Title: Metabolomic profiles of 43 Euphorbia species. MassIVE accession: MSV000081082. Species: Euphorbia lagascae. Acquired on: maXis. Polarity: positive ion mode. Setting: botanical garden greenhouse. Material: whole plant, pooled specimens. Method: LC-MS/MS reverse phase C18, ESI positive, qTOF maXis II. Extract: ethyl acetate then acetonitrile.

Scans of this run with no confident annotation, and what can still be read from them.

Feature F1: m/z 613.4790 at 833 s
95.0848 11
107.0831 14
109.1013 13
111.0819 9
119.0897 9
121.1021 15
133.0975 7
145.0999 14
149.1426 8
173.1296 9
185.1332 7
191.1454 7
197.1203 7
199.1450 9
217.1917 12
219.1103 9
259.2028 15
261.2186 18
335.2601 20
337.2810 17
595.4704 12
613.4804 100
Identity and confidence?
Tentative composition C39H65O5+.

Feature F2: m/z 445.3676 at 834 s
81.0702 14 C6H9+
83.0841 15 C6H11+
95.0842 15 C7H11+
97.1008 13 C7H13+
109.0991 15
121.0995 10
123.1147 10
139.1483 10
157.0998 10 C12H13+
159.1163 16 C12H15+
173.1299 10
187.1489 10
271.2055 22
271.2402 24 C20H31+
289.2137 10 C19H29O2+
381.3552 15
391.3313 51 C29H43+ (3 H2O lost)
409.3431 100 C29H45O+ (2 H2O lost)
410.3476 25
427.3539 62 C29H47O2+ (H2O lost)
428.3540 12
445.3698 10
Which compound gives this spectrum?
Tentative composition C29H49O3+. A better scan would help confirm this. Confidence 0.53.

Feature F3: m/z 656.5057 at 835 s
81.0688 13 C6H9+
95.0835 18
97.1019 10
109.1007 14 C8H13+
119.0851 12 C9H11+
131.0820 10
157.1029 10
187.1499 9
227.1261 14 C12H19O4+
229.1434 20 C15H19NO+•
239.2348 10 C16H31O+
255.1721 13 C18H23O+
257.1905 16
273.1837 19 C18H25O2+
279.2009 16
313.2713 100 C19H37O3+
314.2722 10
331.2217 17
347.2302 14
467.3625 25
507.4024 41 C31H55O5+
587.4613 43
What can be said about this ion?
Tentative composition C37H70NO8+. Confidence 0.57.

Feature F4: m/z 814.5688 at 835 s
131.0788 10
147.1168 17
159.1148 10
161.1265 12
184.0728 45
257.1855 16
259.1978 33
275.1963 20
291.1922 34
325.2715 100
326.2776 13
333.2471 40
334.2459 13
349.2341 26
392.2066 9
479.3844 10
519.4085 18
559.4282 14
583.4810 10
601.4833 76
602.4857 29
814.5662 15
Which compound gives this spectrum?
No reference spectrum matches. Formula: undetermined. Small ions: 159.1148 C12H15+.

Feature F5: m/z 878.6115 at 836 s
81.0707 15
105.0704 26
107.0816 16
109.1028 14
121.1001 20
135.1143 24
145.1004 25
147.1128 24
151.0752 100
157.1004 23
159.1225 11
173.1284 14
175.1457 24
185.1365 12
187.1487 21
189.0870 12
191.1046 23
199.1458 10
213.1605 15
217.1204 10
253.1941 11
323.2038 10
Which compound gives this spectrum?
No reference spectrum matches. Formula: undetermined. Small ions: 159.1225 C6H15N4O+, 157.1004 C12H13+, 145.1004 C11H13+.

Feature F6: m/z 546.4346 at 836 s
95.0859 6
109.0997 9 C8H13+
135.1139 11
137.0945 6 C9H13O+
145.0991 5 C11H13+
147.1130 6
163.1083 5
165.1283 19
199.1312 15 C11H19O3+
227.0948 7
227.1284 13 C15H17NO+•
229.1411 7 C12H21O4+
239.1631 19 C14H23O3+
255.1600 13 C17H21NO+•
273.1711 29 C17H23NO2+•
313.2728 100 C19H37O3+
314.2779 5
455.3793 6
467.3672 55 C28H51O5+ (C2H9NO2 lost)
468.3802 11
477.3864 13
511.3924 14
What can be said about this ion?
Tentative composition C30H60NO7+. Confidence 0.57.

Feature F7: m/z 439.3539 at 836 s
95.0812 1
109.1018 1
121.1026 1
133.1100 1
135.1183 2
137.1265 1
147.1152 1
149.1294 1
161.1293 1
177.1636 2
189.1727 1
191.1790 1 C14H23+
193.1612 1
205.1906 1
218.1985 1
231.1889 1
403.3314 1 C30H43+ (2 H2O lost)
403.3403 1
421.3430 10 C30H45O+ (H2O lost)
422.3515 2 C30H46O+•
423.3665 1
439.3561 100 C30H47O2+ precursor
What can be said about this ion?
Tentative composition C30H47O2+. Confidence 0.54.

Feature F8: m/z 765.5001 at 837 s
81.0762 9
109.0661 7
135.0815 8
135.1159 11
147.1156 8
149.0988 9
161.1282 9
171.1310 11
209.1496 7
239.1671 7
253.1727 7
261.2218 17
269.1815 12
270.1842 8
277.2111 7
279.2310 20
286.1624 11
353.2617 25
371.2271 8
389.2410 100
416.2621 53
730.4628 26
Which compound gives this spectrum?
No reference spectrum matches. Formula: undetermined. Precursor loses H2O + NH3 to 730.4628.

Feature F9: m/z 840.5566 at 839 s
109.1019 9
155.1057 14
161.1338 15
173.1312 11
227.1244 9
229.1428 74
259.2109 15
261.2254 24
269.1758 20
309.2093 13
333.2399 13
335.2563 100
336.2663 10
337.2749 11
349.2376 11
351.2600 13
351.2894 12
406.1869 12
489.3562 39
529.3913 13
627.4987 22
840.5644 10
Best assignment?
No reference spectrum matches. Formula: undetermined. Small ions: 173.1312 C13H17+, 155.1057 C9H15O2+.

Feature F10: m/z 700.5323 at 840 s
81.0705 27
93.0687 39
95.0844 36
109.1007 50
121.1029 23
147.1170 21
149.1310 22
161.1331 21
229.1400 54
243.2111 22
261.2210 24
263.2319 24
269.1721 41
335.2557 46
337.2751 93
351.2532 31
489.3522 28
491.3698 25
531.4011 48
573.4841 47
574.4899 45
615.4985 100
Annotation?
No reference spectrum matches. Formula: undetermined. Small ions: 109.1007 C8H13+, 95.0844 C7H11+, 93.0687 C7H9+.

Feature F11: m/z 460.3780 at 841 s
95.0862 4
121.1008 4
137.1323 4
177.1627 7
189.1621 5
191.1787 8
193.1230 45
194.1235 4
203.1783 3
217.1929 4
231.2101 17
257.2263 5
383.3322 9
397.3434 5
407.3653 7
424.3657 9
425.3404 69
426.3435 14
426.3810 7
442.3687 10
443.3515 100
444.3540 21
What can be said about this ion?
C29H50NO3+; most likely C29H46O3 as [M+NH4]+. No structure assigned.

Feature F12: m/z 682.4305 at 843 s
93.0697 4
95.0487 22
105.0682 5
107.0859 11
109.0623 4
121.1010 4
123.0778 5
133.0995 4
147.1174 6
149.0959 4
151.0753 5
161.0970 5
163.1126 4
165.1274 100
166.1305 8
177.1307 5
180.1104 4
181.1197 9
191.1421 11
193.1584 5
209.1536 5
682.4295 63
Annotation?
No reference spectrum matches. Formula: undetermined. Small ions: 105.0682 C8H9+, 95.0487 C6H7O+.

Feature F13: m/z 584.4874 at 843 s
95.0852 12 C7H11+
98.0590 14 C5H8NO+
105.0695 12 C8H9+
121.1017 14
131.0852 17 C10H11+
145.1001 13 C11H13+
147.1163 11
150.0920 16
231.2108 27
243.2089 34 C18H27+
260.2366 76 C18H30N+
261.2198 52 C18H29O+
272.2585 21
276.2320 16
278.2481 32
294.2408 18 C18H32NO2+
314.2661 12 C18H36NO3+
352.2844 12
514.4579 55
532.4693 100
533.4714 19
566.4736 57 C34H64NO5+ (H2O lost)
What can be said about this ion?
C34H66NO6+; most likely C34H65NO6 as [M+H]+. No structure assigned. Confidence 0.90.

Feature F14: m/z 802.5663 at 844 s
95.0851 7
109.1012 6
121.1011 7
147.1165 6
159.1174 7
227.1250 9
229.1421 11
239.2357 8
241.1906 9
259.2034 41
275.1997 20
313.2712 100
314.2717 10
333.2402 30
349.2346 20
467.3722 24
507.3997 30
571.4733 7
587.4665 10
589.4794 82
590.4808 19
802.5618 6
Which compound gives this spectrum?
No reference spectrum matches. Formula: undetermined. Small ions: 109.1012 C8H13+, 95.0851 C7H11+.

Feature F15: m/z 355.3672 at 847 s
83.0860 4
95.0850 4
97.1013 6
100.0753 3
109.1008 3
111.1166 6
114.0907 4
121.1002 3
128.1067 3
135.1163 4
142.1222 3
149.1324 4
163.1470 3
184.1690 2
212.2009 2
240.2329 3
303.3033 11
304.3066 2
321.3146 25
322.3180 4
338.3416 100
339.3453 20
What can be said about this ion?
Tentative composition C22H47N2O+.

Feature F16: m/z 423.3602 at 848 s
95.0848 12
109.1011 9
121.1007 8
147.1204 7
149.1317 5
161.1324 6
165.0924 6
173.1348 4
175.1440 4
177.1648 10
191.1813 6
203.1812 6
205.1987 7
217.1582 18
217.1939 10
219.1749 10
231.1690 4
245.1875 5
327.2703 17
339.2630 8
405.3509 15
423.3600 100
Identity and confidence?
Ion formula C30H47O+; adduct and structure open.

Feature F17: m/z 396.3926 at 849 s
81.0684 50 C6H9+
93.0708 26
95.0850 54 C7H11+
105.0688 31 C8H9+
111.1154 27 C8H15+
121.1022 35
125.0940 40
133.0993 74
137.1337 22
145.0997 85 C11H13+
147.1163 75
159.1149 100 C12H15+
163.1476 47 C12H19+
173.1296 32
177.1687 27
185.1337 30
199.1475 25 C15H19+
241.2000 25
255.2052 26
276.2756 22
313.2811 23
338.3388 24 C22H44NO+ (C2H6N2 lost)
What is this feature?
Tentative composition C24H50N3O+. Another ion of the same compound would help confirm this. Confidence 0.70.

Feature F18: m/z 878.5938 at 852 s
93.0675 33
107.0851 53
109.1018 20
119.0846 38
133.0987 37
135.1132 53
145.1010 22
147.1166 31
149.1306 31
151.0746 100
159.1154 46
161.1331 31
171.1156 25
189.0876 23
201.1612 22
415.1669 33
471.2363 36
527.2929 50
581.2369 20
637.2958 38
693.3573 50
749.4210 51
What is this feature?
Tentative composition C49H84NO12+.

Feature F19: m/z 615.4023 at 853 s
95.0855 12 C7H11+
107.0844 14 C8H11+
109.0619 11
109.1011 14 C8H13+
121.0998 19
123.1159 40 C9H15+
135.1190 14
147.1136 11
157.1010 15
163.1106 20 C11H15O+
165.1257 100 C11H17O+
171.1166 11
177.1281 11
181.1216 16 C11H17O2+
191.1427 29
207.1369 52 C13H19O2+
233.1517 32 C15H21O2+
285.1829 19 C19H25O2+
287.1975 13 C19H27O2+
311.1979 13 C21H27O2+
572.3937 12
615.4020 61 C40H55O5+ precursor
Annotation?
C40H55O5+; most likely C40H54O5 as [M+H]+. No structure assigned. Class: Prenol lipids. Confidence 0.71.

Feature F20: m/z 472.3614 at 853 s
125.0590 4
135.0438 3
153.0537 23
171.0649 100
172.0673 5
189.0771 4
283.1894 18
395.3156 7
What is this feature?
Tentative composition C26H50NO6+. A better scan would help confirm this.

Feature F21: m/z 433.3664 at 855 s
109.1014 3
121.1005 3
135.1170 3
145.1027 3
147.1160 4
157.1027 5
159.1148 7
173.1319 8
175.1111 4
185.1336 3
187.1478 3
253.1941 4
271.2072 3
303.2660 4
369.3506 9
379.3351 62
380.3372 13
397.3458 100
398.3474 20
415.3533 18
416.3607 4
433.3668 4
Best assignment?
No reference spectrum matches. Formula: undetermined. Precursor loses H2O to 415.3533. Small ions: 173.1319 C13H17+, 159.1148 C12H15+.

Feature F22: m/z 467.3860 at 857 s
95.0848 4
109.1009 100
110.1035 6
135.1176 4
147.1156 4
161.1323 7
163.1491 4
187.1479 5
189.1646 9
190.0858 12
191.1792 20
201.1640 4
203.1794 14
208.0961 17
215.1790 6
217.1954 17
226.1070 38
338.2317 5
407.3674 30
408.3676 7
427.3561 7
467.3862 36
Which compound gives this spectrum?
Tentative composition C32H51O2+. A better scan would help confirm this.
